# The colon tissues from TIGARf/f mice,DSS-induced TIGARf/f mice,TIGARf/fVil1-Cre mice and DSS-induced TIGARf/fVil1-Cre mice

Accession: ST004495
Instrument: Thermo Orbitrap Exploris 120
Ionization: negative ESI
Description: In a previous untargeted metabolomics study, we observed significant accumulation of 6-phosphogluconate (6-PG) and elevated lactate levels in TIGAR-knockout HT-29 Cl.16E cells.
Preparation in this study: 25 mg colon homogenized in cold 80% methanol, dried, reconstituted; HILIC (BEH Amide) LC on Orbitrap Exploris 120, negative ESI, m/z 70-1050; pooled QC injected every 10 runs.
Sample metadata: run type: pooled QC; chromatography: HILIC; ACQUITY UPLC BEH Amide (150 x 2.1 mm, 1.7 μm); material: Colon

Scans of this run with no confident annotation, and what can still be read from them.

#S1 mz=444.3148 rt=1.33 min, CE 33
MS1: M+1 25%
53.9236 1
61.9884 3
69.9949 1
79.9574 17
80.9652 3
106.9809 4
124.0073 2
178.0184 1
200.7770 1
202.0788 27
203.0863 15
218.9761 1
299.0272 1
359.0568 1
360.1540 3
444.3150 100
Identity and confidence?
Candidate ion formulas, none certain: C24H46NO4S- (score 0.43, explains 78%).

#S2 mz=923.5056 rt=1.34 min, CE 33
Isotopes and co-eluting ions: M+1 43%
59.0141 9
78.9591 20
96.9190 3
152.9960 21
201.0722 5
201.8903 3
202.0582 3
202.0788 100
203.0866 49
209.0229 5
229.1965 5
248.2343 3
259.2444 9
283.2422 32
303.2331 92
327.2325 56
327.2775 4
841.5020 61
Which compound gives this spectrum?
Ion formula probably C45H81O15P2-.
Fragment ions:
59.0141: C2H3O2-
78.9591: O3P-
152.9960: C3H6O5P-
209.0229: C6H10O6P-
229.1965: C17H25-
283.2422: C21H31-
303.2331: C20H31O2-
327.2325: C22H31O2-
841.5020: C41H79O13P2-
Candidates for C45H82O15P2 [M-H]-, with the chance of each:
CCCCCC=CCC=CCC=CCC=CCCCC(=O)OCC(O)COP(=O)(O)OCC(O)COP(=O)(O)OCC(O)COC(=O)CCCCCCCCCCCCCCC: 0.16
none of these: 0.84

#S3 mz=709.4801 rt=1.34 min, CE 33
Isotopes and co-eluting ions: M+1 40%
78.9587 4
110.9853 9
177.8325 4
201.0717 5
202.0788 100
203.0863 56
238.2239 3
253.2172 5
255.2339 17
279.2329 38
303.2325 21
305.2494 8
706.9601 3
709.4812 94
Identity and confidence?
Candidate ion formulas, none certain: C40H70O8P- (score 0.66, explains 77%); C34H71N4O7P2- (score 0.28, explains 81%). If right, neutral C40H71O8P, [M-H]-. If C40H70O8P-: fragment formulas: 305.2494 C20H33O2-, 303.2325 C20H31O2-, 279.2329 C18H31O2-, 255.2339 C16H31O2-, 253.2172 C16H29O2-, 110.9853 CH4O4P-.
